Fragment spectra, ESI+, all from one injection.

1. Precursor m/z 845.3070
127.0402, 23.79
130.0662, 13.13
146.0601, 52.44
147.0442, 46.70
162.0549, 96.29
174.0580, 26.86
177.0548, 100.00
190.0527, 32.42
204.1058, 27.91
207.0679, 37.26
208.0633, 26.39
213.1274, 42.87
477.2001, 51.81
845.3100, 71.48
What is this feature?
Small ions: 130.0662 C9H8N+. It comes off at 3.5 min.

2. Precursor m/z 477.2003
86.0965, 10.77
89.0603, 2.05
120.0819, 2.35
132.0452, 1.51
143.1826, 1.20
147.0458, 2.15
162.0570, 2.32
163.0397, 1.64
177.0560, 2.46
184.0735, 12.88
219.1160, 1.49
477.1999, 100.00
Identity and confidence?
Small ions: 89.0603 C4H9O2+, 86.0965 C5H12N+. It comes off at 3.5 min.

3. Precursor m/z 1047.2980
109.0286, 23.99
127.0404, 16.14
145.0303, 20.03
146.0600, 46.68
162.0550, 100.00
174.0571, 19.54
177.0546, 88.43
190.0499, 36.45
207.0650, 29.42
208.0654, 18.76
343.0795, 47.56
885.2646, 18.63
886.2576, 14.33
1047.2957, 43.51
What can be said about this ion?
Ion formula probably C46H56NaO26+. Another ion of the same compound would help confirm this. It comes off at 3.5 min.

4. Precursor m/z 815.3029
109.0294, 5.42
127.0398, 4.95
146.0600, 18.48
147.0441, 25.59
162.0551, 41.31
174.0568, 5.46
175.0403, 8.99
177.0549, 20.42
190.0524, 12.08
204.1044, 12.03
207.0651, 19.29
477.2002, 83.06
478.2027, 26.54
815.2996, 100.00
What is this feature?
Small ions: 127.0398 C6H7O3+, 109.0294 C6H5O2+. It comes off at 3.5 min.

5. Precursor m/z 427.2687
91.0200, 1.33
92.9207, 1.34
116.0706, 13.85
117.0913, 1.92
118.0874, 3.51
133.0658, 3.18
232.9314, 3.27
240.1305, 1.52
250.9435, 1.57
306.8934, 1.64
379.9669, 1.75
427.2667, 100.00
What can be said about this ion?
Small ions: 117.0913 C6H13O2+, 116.0706 C5H10NO2+. It comes off at 3.5 min.

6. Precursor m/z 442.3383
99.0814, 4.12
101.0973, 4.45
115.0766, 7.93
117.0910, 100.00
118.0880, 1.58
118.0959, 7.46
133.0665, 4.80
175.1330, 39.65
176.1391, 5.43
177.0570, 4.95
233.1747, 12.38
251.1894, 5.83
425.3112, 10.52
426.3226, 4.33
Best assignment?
[M+NH4]+ of C21H44O8, probably PPG (7), CC(O)COC(C)COC(C)COC(C)COC(C)COC(C)COC(C)CO. Class: Organooxygen compounds. It comes off at 3.5 min.
Peaks: 99.0814 = C6H11O+; 117.0910 = C6H13O2+; 175.1330 = C9H19O3+; 233.1747 = C12H25O4+; 425.3112 = C21H45O8+
Ranked candidates for C21H44O8 [M+NH4]+: PPG (7), CC(O)COC(C)COC(C)COC(C)COC(C)COC(C)COC(C)CO: 75%; CC(O)COCC(C)OCC(C)OCC(C)OCC(C)OCC(C)OCC(C)O: 4%; other: 21%

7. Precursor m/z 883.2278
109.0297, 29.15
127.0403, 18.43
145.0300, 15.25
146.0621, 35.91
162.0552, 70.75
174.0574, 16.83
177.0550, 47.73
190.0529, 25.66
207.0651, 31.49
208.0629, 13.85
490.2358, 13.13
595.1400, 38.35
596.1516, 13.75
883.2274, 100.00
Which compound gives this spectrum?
Unassigned. It comes off at 3.6 min.

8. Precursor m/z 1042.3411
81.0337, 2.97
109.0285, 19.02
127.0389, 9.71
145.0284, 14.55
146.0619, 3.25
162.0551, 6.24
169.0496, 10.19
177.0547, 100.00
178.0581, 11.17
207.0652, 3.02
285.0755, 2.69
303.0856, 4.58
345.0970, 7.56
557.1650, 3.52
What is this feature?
Ion C46H60NO26+, likely [M+NH4]+ of C46H56O26; structure open. Class: Carboxylic acids and derivatives. It comes off at 3.6 min.
Peaks: 109.0285 = C6H5O2+; 127.0389 = C6H7O3+; 145.0284 = C9H5O2+; 162.0551 = C9H8NO2+; 169.0496 = C8H9O4+; 177.0547 = C10H9O3+; 303.0856 = C16H15O6+; 345.0970 = C18H17O7+

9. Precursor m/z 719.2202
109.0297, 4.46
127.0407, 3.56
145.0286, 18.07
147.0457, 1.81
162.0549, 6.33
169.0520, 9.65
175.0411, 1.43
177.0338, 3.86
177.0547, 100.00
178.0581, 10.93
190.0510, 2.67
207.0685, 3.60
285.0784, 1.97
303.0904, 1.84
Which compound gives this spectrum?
Ion formula probably C34H39O17+. It comes off at 3.6 min.
Peaks: 145.0286 = C9H5O2+; 177.0547 = C10H9O3+

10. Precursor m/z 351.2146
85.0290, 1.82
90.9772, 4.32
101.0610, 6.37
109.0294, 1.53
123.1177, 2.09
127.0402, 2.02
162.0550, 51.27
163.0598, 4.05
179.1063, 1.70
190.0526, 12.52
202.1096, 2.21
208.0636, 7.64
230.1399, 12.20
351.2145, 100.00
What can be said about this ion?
Ion formula probably C20H31O5+. This scan alone may not settle the call. It comes off at 3.6 min.

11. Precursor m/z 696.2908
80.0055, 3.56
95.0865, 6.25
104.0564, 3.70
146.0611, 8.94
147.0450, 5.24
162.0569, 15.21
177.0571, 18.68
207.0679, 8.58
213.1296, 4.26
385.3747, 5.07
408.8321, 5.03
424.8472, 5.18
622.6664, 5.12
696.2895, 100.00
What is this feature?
Tentatively N(1),N(5),N(10)-triferuloyl spermidine, COc1cc(C=CC(=O)NCCCCN(CCCNC(=O)C=Cc2ccc(O)c(OC)c2)C(=O)C=Cc2ccc(O)c(OC)c2)ccc1O (C37H43N3O9, [M+Na]+). This scan alone may not settle the call. It comes off at 3.6 min.
Peaks: 95.0865 = C7H11+; 146.0611 = C9H8NO+; 147.0450 = C9H7O2+; 177.0571 = C13H7N+•; 207.0679 = C14H9NO+•; 696.2895 = precursor
Ranked candidates for C37H43N3O9 [M+Na]+: N(1),N(5),N(10)-triferuloyl spermidine, COc1cc(C=CC(=O)NCCCCN(CCCNC(=O)C=Cc2ccc(O)c(OC)c2)C(=O)C=Cc2ccc(O)c(OC)c2)ccc1O: 50%; other: 50%

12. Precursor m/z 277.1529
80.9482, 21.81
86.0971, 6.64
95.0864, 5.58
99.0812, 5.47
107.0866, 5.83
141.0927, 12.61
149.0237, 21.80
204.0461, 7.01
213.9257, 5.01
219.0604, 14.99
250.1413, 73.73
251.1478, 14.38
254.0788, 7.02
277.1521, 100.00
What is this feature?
Losses from the precursor: HCN to 250.1413. Small ions: 107.0866 C8H11+, 99.0812 C6H11O+, 95.0864 C7H11+, 86.0971 C5H12N+. It comes off at 3.6 min.

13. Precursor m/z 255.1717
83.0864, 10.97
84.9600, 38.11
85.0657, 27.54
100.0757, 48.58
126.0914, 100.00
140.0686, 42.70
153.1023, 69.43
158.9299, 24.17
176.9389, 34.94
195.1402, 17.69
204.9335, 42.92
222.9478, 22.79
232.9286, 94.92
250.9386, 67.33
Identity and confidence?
Ion formula probably C16H24NaO+. Another ion of the same compound would help confirm this. Much of the strong signal is not assigned to this ion. It comes off at 3.6 min.

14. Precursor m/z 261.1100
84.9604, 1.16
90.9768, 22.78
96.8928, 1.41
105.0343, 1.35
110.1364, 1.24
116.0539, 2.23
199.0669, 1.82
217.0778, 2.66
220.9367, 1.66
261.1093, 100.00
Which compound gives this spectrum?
Likely inorganic or metal-containing ion. It comes off at 3.6 min.

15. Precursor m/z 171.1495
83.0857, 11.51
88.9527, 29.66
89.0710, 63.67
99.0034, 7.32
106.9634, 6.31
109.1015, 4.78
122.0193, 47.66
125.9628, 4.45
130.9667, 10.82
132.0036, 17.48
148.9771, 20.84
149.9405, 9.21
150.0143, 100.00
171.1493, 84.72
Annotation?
Ion formula probably C9H19N2O+. This spectrum alone may not be enough to confirm it. Much of the strong signal is not assigned to this ion. It comes off at 3.7 min.

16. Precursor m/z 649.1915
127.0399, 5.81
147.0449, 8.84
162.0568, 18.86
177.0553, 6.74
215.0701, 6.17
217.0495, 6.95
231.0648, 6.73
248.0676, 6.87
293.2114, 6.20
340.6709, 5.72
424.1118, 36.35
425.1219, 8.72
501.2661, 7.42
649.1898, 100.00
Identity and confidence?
Ion C32H34NaO13+, likely [M+Na]+ of C32H34O13; structure open. This scan alone may not settle the call. It comes off at 3.7 min.
Peaks: 127.0399 = C6H7O3+; 147.0449 = C9H7O2+; 177.0553 = C10H9O3+; 215.0701 = C13H11O3+; 217.0495 = C12H9O4+; 231.0648 = C13H11O4+; 248.0676 = C13H12O5+•; 424.1118 = C21H21NaO8+•; 649.1898 = precursor
Ranked candidates for C32H34O13 [M+Na]+: COc1cc(C(=O)C(CO)Oc2c(OC)cc(C3Oc4c(OC)cc(C=CC(=O)O)cc4C3CO)cc2OC)cc(OC)c1O (in silico): 11%; other: 89%

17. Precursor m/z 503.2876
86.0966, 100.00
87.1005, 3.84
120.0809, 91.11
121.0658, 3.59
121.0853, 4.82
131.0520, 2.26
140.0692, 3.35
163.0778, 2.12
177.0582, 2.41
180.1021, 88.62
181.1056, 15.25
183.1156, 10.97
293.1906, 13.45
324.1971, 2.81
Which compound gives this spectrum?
Small ions: 120.0809 C8H10N+, 86.0966 C5H12N+. It comes off at 3.7 min.

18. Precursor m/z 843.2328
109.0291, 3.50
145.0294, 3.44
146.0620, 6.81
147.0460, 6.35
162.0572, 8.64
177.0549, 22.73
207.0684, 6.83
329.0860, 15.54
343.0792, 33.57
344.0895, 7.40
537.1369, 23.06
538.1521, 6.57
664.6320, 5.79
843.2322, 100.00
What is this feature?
[M+Na]+ of C38H44O20; probably Smiglaside C (Not validated), COc1cc(C=CC(=O)OCC2OC(CO)(OC3OC(COC(C)=O)C(OC(C)=O)C(O)C3OC(C)=O)C(OC(=O)C=Cc3ccc(O)c(OC)c3)C2O)ccc1O or a near isomer. Class: Carboxylic acids and derivatives. This scan alone may not settle the call. It comes off at 3.7 min.
Peaks: 109.0291 = C6H5O2+; 145.0294 = C9H5O2+; 177.0549 = C10H9O3+; 344.0895 = C18H16O7+•; 843.2322 = precursor
Ranked candidates for C38H44O20 [M+Na]+: Smiglaside C (Not validated), COc1cc(C=CC(=O)OCC2OC(CO)(OC3OC(COC(C)=O)C(OC(C)=O)C(O)C3OC(C)=O)C(OC(=O)C=Cc3ccc(O)c(OC)c3)C2O)ccc1O: 34%; COc1cc(C=CC(=O)OCC2OC(COC(C)=O)(OC3OC(COC(C)=O)C(O)C(O)C3OC(C)=O)C(OC(=O)C=Cc3ccc(O)c(OC)c3)C2O)ccc1O: 3%; other: 63%

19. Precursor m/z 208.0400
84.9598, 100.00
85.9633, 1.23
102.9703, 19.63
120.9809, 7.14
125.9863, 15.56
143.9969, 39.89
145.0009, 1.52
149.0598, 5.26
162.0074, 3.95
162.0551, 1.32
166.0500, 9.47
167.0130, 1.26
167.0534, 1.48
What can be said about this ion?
Probably not a sample metabolite as such: calcium adduct ion, CaC7H10N3O2+. It comes off at 3.7 min.

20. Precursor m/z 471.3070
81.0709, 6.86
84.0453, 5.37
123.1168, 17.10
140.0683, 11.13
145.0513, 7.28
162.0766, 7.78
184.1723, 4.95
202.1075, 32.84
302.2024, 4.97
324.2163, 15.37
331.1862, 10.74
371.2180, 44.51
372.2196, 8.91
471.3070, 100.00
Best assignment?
Ion formula probably C24H43N2O7+. It comes off at 3.7 min.
Peaks: 81.0709 = C6H9+; 84.0453 = C4H6NO+; 123.1168 = C9H15+; 145.0513 = C9H7NO+•; 162.0766 = C6H12NO4+; 202.1075 = C9H16NO4+; 324.2163 = C18H30NO4+; 331.1862 = C15H27N2O6+; 371.2180 = C18H31N2O6+; 471.3070 = precursor

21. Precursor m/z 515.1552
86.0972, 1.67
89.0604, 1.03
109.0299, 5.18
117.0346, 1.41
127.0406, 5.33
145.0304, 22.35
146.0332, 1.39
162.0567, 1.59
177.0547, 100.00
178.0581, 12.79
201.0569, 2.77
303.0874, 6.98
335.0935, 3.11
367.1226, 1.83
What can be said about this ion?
Ion C26H27O11+, likely [M+H]+ of C26H26O11; structure open. This scan alone may not settle the call. It comes off at 3.7 min.
Peaks: 177.0547 = C10H9O3+; 303.0874 = C16H15O6+

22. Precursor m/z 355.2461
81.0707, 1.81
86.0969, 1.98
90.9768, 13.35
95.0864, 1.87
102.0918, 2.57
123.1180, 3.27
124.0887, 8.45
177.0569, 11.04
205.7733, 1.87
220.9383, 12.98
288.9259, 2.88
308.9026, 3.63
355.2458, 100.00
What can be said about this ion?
Small ions: 102.0918 C5H12NO+, 95.0864 C7H11+, 86.0969 C5H12N+, 81.0707 C6H9+. It comes off at 3.7 min.

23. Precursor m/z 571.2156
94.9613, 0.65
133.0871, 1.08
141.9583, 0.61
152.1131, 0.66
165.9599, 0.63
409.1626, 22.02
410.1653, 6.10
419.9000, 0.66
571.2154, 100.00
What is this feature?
Ion formula probably C28H36NaO11+. It comes off at 3.8 min.
Peaks: 409.1626 = C22H26NaO6+; 571.2154 = precursor

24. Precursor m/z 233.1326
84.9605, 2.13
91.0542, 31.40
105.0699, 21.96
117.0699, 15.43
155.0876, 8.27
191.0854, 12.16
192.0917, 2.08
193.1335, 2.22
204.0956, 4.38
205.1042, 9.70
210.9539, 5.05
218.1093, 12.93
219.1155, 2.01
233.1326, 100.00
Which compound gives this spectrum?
Ion formula C18H17+; adduct and structure open. This scan alone may not settle the call. It comes off at 3.8 min.
Peaks: 91.0542 = C7H7+; 105.0699 = C8H9+; 117.0699 = C9H9+; 191.0854 = C15H11+; 218.1093 = C17H14+•; 233.1326 = precursor

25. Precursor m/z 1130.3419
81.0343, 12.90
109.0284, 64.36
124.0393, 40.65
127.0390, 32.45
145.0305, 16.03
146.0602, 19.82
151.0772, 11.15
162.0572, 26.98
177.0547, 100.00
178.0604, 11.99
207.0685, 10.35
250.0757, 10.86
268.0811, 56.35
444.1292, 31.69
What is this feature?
Small ions: 81.0343 C5H5O+. It comes off at 3.8 min.

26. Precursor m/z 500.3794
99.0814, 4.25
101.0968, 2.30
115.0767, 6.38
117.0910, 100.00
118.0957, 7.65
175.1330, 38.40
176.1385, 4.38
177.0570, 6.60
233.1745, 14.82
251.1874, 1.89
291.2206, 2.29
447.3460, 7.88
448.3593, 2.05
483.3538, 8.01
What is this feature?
[M+NH4]+ of C24H50O9, probably PPG (8), CC(O)COC(C)COC(C)COC(C)COC(C)COC(C)COC(C)COC(C)CO. Class: Organooxygen compounds. It comes off at 3.8 min.
Peaks: 99.0814 = C6H11O+; 117.0910 = C6H13O2+; 175.1330 = C9H19O3+; 233.1745 = C12H25O4+; 483.3538 = C24H51O9+
Ranked candidates for C24H50O9 [M+NH4]+: PPG (8), CC(O)COC(C)COC(C)COC(C)COC(C)COC(C)COC(C)COC(C)CO: 76%; OCCCOCCCOCCCOCCCOCCCOCCCOCCCOCCCO: 5%; CC(O)COC(C)COC(C)COC(C)COCC(C)OCC(C)OCC(C)OCC(C)O: 4%; other: 15%

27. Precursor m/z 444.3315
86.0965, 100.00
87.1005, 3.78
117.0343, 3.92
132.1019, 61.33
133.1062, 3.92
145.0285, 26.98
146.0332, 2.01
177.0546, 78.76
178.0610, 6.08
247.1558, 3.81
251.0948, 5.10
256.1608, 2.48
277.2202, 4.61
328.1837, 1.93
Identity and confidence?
Ion formula probably C24H46NO6+. Class: Carboxylic acids and derivatives. It comes off at 3.8 min.
Peaks: 86.0965 = C5H12N+; 132.1019 = C6H14NO2+; 145.0285 = C9H5O2+; 177.0546 = C10H9O3+

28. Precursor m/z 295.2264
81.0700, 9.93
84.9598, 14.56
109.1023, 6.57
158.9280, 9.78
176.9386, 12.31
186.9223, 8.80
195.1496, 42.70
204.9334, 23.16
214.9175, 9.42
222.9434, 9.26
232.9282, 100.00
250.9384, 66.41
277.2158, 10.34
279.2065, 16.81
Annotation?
Ion formula C18H31O3+; adduct and structure open. This scan alone may not settle the call. Much of the strong signal is not assigned to this ion. It comes off at 3.8 min.

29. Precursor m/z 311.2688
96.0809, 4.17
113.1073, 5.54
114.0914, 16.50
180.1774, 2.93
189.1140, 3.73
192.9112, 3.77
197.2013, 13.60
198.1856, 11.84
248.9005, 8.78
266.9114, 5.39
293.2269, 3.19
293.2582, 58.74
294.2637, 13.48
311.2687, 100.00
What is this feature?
Ranked ion formulas (unconfirmed): C18H35N2O2+ 0.91. The first would be C18H34N2O2 as [M+H]+. Under C18H35N2O2+: fragments: 293.2582 C18H33N2O+, 198.1856 C12H24NO+, 197.2013 C12H25N2+, 114.0914 C6H12NO+, 113.1073 C6H13N2+, 96.0809 C6H10N+. Losses from the precursor: H2O to 293.2582. It comes off at 3.8 min.

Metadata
Sample origin: Zea mays
MS platform: Q-Exactive
Preparation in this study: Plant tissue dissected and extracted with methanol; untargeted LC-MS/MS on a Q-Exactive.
Material: corn plant tissue
Treatment: untreated control
Extract: methanol
Dataset: Corn-Bacillus Interaction V
